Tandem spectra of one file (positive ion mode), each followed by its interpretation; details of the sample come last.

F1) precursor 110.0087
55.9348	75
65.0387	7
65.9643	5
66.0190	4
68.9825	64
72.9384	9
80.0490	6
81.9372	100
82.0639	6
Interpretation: Likely inorganic or metal-containing ion.

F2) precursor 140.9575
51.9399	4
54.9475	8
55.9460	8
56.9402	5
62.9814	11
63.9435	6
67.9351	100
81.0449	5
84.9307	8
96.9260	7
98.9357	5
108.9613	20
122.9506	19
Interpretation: Likely inorganic or metal-containing ion.

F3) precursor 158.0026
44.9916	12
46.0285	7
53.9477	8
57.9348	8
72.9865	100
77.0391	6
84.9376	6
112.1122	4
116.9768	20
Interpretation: Likely inorganic or metal-containing ion.

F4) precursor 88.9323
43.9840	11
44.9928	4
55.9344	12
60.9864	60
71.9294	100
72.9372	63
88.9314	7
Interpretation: Likely inorganic or metal-containing ion.

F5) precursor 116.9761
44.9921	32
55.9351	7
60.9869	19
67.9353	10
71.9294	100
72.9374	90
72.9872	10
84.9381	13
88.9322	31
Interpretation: Likely inorganic or metal-containing ion.

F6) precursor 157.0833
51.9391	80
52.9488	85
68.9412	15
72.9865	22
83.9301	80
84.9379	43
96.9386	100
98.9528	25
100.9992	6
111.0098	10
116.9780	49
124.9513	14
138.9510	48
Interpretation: Likely inorganic or metal-containing ion.

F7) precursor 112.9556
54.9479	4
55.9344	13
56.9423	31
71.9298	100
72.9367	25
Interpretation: Likely inorganic or metal-containing ion.

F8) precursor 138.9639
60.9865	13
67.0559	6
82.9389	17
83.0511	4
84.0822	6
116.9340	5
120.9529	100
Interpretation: Likely inorganic or metal-containing ion.

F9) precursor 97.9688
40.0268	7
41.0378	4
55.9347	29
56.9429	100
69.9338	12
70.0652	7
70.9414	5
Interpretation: Likely inorganic or metal-containing ion.

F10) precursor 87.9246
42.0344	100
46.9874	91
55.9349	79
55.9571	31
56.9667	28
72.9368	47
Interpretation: Likely inorganic or metal-containing ion.

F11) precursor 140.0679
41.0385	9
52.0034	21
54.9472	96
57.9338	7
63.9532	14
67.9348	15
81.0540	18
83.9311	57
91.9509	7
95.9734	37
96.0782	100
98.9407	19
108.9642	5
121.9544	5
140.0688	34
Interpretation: Losses from the precursor: CO2 to 96.0782. By mass alone: 41.0385 C3H5+.

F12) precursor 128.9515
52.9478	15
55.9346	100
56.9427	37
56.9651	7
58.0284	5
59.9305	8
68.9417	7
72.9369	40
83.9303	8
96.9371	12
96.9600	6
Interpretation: Likely inorganic or metal-containing ion.

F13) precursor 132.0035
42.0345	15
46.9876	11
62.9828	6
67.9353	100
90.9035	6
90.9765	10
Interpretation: Likely inorganic or metal-containing ion.

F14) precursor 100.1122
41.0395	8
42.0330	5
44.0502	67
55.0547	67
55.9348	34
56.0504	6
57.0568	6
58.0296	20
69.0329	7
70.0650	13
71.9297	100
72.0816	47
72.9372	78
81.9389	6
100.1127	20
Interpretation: Ion C6H14N+, likely [M+H]+ of C6H13N; structure open.

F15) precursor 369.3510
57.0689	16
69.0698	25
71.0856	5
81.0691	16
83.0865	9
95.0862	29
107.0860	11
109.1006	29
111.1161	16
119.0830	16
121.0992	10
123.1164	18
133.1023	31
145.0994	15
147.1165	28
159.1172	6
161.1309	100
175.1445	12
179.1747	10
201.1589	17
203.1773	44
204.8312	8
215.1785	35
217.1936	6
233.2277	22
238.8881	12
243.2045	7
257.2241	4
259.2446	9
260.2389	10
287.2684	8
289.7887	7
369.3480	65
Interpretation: By mass alone: 159.1172 C12H15+, 147.1165 C11H15+, 123.1164 C9H15+, 111.1161 C8H15+, 109.1006 C8H13+, 107.0860 C8H11+, 95.0862 C7H11+, 81.0691 C6H9+, 71.0856 C5H11+, 69.0698 C5H9+, 57.0689 C4H9+.

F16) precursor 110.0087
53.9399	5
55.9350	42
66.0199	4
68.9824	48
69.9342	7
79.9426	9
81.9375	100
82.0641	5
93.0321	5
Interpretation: Likely inorganic or metal-containing ion.

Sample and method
Source: Homo sapiens
Mass spectrometer: 6545 Q-TOF LC/MS
Project: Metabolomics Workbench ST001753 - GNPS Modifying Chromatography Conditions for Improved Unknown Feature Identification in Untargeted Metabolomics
